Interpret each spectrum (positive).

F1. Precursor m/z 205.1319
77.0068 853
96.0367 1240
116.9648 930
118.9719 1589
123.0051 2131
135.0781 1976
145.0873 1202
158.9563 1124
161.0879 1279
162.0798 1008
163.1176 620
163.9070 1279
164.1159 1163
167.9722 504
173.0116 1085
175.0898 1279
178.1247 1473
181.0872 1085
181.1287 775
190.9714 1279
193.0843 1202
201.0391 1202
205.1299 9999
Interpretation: Tentative composition C10H18N2NaO+. This scan alone may not settle the call. Much of the strong signal is not assigned to this ion. Eluted at 218 s.

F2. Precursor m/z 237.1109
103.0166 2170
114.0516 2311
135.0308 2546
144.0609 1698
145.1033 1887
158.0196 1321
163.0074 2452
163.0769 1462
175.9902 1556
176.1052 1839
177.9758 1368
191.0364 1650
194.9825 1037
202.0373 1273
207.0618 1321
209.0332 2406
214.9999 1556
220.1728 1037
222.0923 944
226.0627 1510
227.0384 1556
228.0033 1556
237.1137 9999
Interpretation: Composition C13H17O4+; not identified further. This scan alone may not settle the call. Much of the strong signal is not assigned to this ion. Eluted at 219 s.

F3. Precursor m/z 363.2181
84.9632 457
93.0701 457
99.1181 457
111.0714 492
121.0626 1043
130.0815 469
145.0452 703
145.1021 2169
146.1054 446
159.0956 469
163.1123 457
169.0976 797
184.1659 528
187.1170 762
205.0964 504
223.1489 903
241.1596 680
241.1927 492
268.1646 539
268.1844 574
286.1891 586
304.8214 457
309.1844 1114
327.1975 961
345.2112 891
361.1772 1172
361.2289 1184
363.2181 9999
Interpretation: C21H31O5+; most likely C21H30O5 as [M+H]+. No structure assigned. Eluted at 225 s.

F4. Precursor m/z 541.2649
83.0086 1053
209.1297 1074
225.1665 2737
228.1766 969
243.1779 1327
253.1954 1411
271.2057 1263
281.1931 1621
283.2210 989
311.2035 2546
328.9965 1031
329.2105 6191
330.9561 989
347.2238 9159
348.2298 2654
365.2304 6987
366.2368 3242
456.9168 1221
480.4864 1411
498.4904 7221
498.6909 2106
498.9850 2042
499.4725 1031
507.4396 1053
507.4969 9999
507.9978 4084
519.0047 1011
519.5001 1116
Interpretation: C27H41O11+; most likely C27H40O11 as [M+H]+. No structure assigned. Much of the strong signal is not assigned to this ion. Eluted at 225 s.

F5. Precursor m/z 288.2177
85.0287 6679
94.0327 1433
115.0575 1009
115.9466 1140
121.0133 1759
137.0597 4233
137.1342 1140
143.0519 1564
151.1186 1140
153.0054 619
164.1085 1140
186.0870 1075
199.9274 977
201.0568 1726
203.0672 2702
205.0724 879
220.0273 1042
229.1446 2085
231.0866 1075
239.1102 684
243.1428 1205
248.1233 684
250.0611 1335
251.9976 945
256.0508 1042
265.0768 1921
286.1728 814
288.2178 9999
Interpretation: Tentative composition C15H30NO4+. Eluted at 226 s.

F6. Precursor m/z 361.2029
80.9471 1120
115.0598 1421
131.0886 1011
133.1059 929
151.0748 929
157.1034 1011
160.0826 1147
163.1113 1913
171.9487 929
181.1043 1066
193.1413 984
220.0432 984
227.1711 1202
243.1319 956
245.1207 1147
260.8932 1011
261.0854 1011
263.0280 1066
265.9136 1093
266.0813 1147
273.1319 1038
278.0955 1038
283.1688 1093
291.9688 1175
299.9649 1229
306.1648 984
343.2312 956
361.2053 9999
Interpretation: Tentative composition C21H29O5+. Much of the strong signal is not assigned to this ion. Eluted at 227 s.

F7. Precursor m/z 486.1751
162.0781 1035
167.0009 1365
167.0832 823
170.9933 847
191.0678 753 C9H12NaO3+
199.9441 894
208.1403 988
216.9970 1082
217.0748 1153
242.9850 1082
270.9348 917
283.1303 753 C16H20NaO3+
300.8975 776
310.1416 9999 C17H21NNaO3+
311.1493 965
312.1425 1435 C13H23NNaO6+
324.9807 1059
326.9431 870
345.2062 753 C21H29O4+
351.0360 1012
352.9876 823
387.1850 776
391.0632 1035
406.0735 1365
417.1052 823
437.0893 776
450.5029 1106
486.1728 1882 C23H29NNaO9+ precursor
Interpretation: Tentative composition C23H29NNaO9+. Another ion of the same compound would help confirm this. Estimated probability 0.79. Eluted at 227 s.

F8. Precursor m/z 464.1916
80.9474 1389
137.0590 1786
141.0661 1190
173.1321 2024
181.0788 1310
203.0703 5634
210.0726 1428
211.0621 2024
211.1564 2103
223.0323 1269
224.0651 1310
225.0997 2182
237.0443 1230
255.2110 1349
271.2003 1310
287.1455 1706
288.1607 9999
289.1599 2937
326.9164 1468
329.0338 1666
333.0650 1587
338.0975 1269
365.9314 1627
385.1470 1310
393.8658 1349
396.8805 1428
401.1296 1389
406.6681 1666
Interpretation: Tentative composition C23H30NO9+. This scan alone may not settle the call. Eluted at 229 s.

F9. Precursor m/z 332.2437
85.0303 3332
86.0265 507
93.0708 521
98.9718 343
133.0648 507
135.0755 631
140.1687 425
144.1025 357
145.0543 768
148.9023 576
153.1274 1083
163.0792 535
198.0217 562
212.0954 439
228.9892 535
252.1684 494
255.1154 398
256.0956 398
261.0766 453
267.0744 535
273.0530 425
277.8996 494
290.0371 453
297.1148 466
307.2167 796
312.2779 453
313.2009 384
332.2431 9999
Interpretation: Tentative composition C17H34NO5+. Eluted at 230 s.

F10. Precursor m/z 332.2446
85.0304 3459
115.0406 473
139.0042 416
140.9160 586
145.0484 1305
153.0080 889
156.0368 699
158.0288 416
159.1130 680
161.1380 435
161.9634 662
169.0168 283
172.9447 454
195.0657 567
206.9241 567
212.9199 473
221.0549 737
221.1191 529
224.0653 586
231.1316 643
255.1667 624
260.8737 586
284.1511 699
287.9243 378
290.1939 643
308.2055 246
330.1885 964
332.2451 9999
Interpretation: Tentative composition C17H34NO5+. This scan alone may not settle the call. Eluted at 231 s.

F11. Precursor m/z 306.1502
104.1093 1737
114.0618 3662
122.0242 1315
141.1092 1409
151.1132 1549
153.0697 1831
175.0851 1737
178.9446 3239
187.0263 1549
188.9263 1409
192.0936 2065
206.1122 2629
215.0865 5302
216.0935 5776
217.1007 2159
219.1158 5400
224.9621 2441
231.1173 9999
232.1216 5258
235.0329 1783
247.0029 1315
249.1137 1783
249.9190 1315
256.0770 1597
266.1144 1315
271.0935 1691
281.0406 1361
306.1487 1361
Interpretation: Formula candidates: C20H20NO2+ (score 0.89, explains 50%). The first would be C20H19NO2 as [M+H]+. Under C20H20NO2+: main product ions: 231.1173 C18H15+, 219.1158 C17H15+, 217.1007 C17H13+, 215.0865 C17H11+, 153.0697 C12H9+, 151.1132 C10H15O+, 122.0242 C6H4NO2+. Precursor loses C2H5NO2 to 231.1173, C3H9NO2 to 215.0865. Eluted at 232 s.

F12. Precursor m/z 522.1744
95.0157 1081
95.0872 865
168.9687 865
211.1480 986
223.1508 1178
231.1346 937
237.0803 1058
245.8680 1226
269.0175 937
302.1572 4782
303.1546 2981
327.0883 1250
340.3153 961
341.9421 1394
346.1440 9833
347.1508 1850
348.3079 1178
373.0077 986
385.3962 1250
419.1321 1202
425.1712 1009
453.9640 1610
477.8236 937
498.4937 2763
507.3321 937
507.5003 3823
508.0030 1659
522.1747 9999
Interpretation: Tentative composition C26H29NNaO9+. Eluted at 232 s.

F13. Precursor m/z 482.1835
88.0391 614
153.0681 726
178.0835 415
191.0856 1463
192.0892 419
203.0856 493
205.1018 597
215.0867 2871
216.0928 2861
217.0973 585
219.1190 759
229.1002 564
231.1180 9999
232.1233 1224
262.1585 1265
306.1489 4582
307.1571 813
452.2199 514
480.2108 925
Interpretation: Precursor loses C6H8O6 to 306.1489. Fragments with one fitting formula: 88.0391 C3H6NO2+. Eluted at 232 s.

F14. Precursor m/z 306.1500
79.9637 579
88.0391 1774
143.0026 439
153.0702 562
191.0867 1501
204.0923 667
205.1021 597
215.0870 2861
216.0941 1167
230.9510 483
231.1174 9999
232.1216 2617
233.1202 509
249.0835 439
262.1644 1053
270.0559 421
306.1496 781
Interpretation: Formula candidates: C20H20NO2+ (score 0.72, explains 60%). The first would be C20H19NO2 as [M+H]+. Under C20H20NO2+: assigned ions: 231.1174 C18H15+, 215.0870 C17H11+, 205.1021 C16H13+, 191.0867 C15H11+, 153.0702 C12H9+, 88.0391 C3H6NO2+. Precursor loses C2H5NO2 to 231.1174, C3H9NO2 to 215.0870. Eluted at 233 s.

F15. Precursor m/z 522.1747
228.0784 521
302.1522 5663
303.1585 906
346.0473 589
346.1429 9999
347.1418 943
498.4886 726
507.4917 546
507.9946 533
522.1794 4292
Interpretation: Formula candidates: C26H29NNaO9+ (score 0.19, explains 67%). Precursor loses C6H8O6 to 346.1429. Eluted at 233 s.

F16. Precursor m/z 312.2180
80.9477 476
81.0737 507
85.0285 5790 C4H5O2+
105.0694 1782 C8H9+
109.1032 507
119.0827 492
124.0774 707 C7H10NO+
133.1038 998
151.1134 968 C10H15O+
169.1329 492
186.0649 492
189.0129 645
192.0842 461
222.0967 568
225.0952 614
229.1117 707
235.1772 553
253.1480 1060
262.1157 522
263.1510 507
266.0462 492
267.0509 752
270.0803 860
282.9298 476
284.0746 660
307.0686 446
310.1479 584
312.2180 9999 C17H30NO4+ precursor
Interpretation: C17H30NO4+; most likely C17H29NO4 as [M+H]+. No structure assigned. Likely class: Fatty Acyls. Estimated probability 0.79. Eluted at 233 s.

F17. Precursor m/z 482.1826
88.0378 862
215.0844 1080
216.0930 2186
217.1003 629 C17H13+
219.1153 950
229.1020 597 C18H13+
231.1178 9999 C18H15+
232.1234 2106
233.1196 776
262.1636 1411
289.2181 450
306.1499 6425 C20H20NO2+
307.1573 1172
452.2238 792
480.2138 1877
Interpretation: Tentative composition C26H28NO8+. Another ion of the same compound would help confirm this. Estimated probability 0.57. Eluted at 234 s.

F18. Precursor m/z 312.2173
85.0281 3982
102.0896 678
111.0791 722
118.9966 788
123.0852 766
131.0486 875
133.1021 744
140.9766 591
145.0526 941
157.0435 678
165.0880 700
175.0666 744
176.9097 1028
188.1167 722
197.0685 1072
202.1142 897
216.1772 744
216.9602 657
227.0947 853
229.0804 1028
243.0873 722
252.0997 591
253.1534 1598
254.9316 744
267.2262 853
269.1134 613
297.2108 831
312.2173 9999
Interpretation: Tentative composition C17H30NO4+. Eluted at 234 s.

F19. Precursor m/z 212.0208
98.0597 598 C5H8NO+
99.0037 660
107.0859 784
111.0143 660
125.9855 515
140.1118 928
144.9641 680
148.0184 845
149.1329 680
149.9455 701
167.9937 6225 C7H6NS2+ (loss of C2H4O)
168.0326 474
169.0038 1175
169.0356 928
178.0642 845
188.0884 660
194.0092 1361 C9H8NS2+ (loss of H2O)
195.9901 866 C8H6NOS2+ (loss of CH4)
198.9874 557
212.0208 9999 C9H10NOS2+ precursor
Interpretation: Likely 2-(1,3-benzothiazol-2-ylsulfanyl)ethanol, OCCSc1nc2ccccc2s1 (C9H9NOS2, [M+H]+). Likely class: Benzothiazoles. This scan alone may not settle the call. Estimated probability 0.74. Eluted at 237 s.
Ranked candidates for C9H9NOS2 [M+H]+: 2-(1,3-benzothiazol-2-ylsulfanyl)ethanol, OCCSc1nc2ccccc2s1: 74%; something else: 26%

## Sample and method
Organism or sample type: Homo sapiens
MS platform: maXis 4G
Preparation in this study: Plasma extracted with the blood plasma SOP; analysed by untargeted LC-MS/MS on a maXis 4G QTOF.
Material: blood plasma
Clinical group: liver cirrhosis
Data set: Nobel twin study blood plasma
Tags: blood, serum, twins, NAFLD, Cirrhosis
